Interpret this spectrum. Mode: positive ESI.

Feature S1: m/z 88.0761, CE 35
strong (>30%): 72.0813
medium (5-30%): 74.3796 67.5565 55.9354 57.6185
Tentative composition C4H10NO+. Elutes at 1316 s.

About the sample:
Organism or sample type: Mus musculus
MS platform: Thermo Q Exactive Orbitrap
Preparation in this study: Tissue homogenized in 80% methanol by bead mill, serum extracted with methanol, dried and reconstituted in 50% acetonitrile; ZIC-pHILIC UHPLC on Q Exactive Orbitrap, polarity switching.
Run details: treatment: 13C-glucose infusion of dam for 3 hours; genotype: Akita diabetic dam; time: embryonic day 15; health: diabetic pregnancy (hyperglycemic); material: fetal brain
Title: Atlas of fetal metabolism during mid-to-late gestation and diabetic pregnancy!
